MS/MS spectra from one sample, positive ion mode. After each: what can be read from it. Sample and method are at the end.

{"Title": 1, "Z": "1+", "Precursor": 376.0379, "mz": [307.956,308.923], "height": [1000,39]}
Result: Tentative composition C15H17Cl3N3O2+. This scan alone may not settle the call. Much of the strong signal is not assigned to this ion. Eluted at 178 s. Energy setting: 35.

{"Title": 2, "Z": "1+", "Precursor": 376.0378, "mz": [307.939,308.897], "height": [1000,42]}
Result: Tentative composition C15H17Cl3N3O2+. This scan alone may not settle the call. Much of the strong signal is not assigned to this ion. Eluted at 180 s. Energy setting: 35.

{"Title": 3, "Z": "1+", "Precursor": 609.2802, "mz": [397.210,448.220,577.268,449.219,398.207,195.088,436.124,365.212,368.188,395.205,236.172,578.264,366.309,592.211,224.188,413.279,369.203,591.200,174.171,336.268,434.168,192.172], "height": [1000,875,217,205,204,179,133,130,121,113,87,68,50,32,30,30,28,26,24,24,22,20], "ann": ["C23H29N2O4+","","","","","C7H15O6+","","C24H29O3+","","","","","","","","","","","","","",""]}
Result: [M+H]+ of C33H40N2O9; a weak lead is Reserpine, COC(=O)C1C2CC3c4[nH]c5cc(OC)ccc5c4CCN3CC2CC(OC(=O)c2cc(OC)c(OC)c(OC)c2)C1OC or something close to it. This scan alone may not settle the call. (p = 0.69). Eluted at 180 s. Energy setting: 35.
Structure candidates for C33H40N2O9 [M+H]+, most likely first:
  0.39 Reserpine, COC(=O)C1C2CC3c4[nH]c5cc(OC)ccc5c4CCN3CC2CC(OC(=O)c2cc(OC)c(OC)c(OC)c2)C1OC
  0.04 Methoserpidine, COC(=O)C1C2CC3c4[nH]c5ccc(OC)cc5c4CCN3CC2CC(OC(=O)c2cc(OC)c(OC)c(OC)c2)C1OC
  0.57 none of these

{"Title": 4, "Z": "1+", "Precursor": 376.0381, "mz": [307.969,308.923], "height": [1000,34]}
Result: Likely Prochloraz, CCCN(CCOc1c(Cl)cc(Cl)cc1Cl)C(=O)n1ccnc1 (C15H16Cl3N3O2, [M+H]+). This scan alone may not settle the call. (p = 0.83). Eluted at 182 s. Energy setting: 35.
Structure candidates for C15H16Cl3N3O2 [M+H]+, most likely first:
  0.83 Prochloraz, CCCN(CCOc1c(Cl)cc(Cl)cc1Cl)C(=O)n1ccnc1
  0.17 none of these

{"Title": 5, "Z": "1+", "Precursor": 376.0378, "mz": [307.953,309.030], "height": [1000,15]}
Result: Tentative composition C15H17Cl3N3O2+. This scan alone may not settle the call. Much of the strong signal is not assigned to this ion. Eluted at 184 s. Energy setting: 35.

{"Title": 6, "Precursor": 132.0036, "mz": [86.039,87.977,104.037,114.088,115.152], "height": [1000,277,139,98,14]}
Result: Reads as inorganic or metal-containing ion. This scan alone may not settle the call. (p = 0.78). Eluted at 184 s. Energy setting: 35.

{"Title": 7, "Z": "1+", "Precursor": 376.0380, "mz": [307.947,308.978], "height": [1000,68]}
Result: Tentative composition C15H17Cl3N3O2+. This scan alone may not settle the call. Much of the strong signal is not assigned to this ion. Eluted at 185 s. Energy setting: 35.

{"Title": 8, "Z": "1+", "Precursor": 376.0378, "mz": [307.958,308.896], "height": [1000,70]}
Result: The ion is C15H17Cl3N3O2+. This scan alone may not settle the call. Much of the strong signal is not assigned to this ion. Eluted at 187 s. Energy setting: 35.

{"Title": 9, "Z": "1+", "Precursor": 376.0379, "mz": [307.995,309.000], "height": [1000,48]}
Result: Tentative composition C15H17Cl3N3O2+. This scan alone may not settle the call. Much of the strong signal is not assigned to this ion. Eluted at 189 s. Energy setting: 35.

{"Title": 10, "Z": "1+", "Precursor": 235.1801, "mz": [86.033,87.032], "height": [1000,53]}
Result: Tentative composition C14H23N2O+. Much of the strong signal is not assigned to this ion. Eluted at 191 s. Energy setting: 35.

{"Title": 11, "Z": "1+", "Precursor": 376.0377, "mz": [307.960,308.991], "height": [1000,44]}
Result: The ion is C15H17Cl3N3O2+. This scan alone may not settle the call. Much of the strong signal is not assigned to this ion. Eluted at 191 s. Energy setting: 35.

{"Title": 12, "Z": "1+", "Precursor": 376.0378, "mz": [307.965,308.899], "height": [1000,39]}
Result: Likely Prochloraz, CCCN(CCOc1c(Cl)cc(Cl)cc1Cl)C(=O)n1ccnc1 (C15H16Cl3N3O2, [M+H]+). This scan alone may not settle the call. (p = 0.83). Eluted at 193 s. Energy setting: 35.
Structure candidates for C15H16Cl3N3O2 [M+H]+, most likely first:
  0.83 Prochloraz, CCCN(CCOc1c(Cl)cc(Cl)cc1Cl)C(=O)n1ccnc1
  0.17 none of these

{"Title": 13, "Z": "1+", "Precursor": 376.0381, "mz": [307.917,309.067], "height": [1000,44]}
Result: The ion is C15H17Cl3N3O2+. This scan alone may not settle the call. Much of the strong signal is not assigned to this ion. Eluted at 194 s. Energy setting: 35.

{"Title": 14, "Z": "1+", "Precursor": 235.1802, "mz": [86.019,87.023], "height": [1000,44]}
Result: Tentative composition C14H23N2O+. Much of the strong signal is not assigned to this ion. Eluted at 196 s. Energy setting: 35.

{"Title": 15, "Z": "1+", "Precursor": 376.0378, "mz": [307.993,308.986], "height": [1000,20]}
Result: The ion is C15H17Cl3N3O2+. This scan alone may not settle the call. Much of the strong signal is not assigned to this ion. Eluted at 196 s. Energy setting: 35.

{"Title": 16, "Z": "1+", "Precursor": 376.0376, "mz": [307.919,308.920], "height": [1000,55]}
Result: The ion is C15H17Cl3N3O2+. This scan alone may not settle the call. Much of the strong signal is not assigned to this ion. Eluted at 198 s. Energy setting: 35.

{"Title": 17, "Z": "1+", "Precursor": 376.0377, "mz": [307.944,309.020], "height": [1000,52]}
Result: The ion is C15H17Cl3N3O2+. This scan alone may not settle the call. Much of the strong signal is not assigned to this ion. Eluted at 200 s. Energy setting: 35.

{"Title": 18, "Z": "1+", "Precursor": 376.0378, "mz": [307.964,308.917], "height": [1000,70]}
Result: The ion is C15H17Cl3N3O2+. This scan alone may not settle the call. Much of the strong signal is not assigned to this ion. Eluted at 202 s. Energy setting: 35.

{"Title": 19, "Z": "1+", "Precursor": 235.1803, "mz": [86.062,87.080], "height": [1000,54], "ann": ["C4H8NO+","C5H11O+"]}
Result: Tentative composition C14H23N2O+. (p = 0.57). Eluted at 205 s. Energy setting: 35.

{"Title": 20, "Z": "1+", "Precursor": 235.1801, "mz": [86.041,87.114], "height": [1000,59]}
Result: Tentative composition C14H23N2O+. Much of the strong signal is not assigned to this ion. Eluted at 214 s. Energy setting: 35.

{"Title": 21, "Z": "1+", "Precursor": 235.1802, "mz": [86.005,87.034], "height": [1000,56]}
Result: Tentative composition C14H23N2O+. Much of the strong signal is not assigned to this ion. Eluted at 220 s. Energy setting: 35.

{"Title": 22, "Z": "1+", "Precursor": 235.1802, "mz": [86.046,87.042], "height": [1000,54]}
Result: Tentative composition C14H23N2O+. Much of the strong signal is not assigned to this ion. Eluted at 222 s. Energy setting: 35.

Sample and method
Species named by the depositors: Cucurbita maxima
Instrument: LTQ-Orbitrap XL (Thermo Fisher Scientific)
Sample metadata: treatment: boiled; tissue: fruit; isolate: KDRI2022_SE67_CM0001
Data set: LC-MS analysis of boiled squash
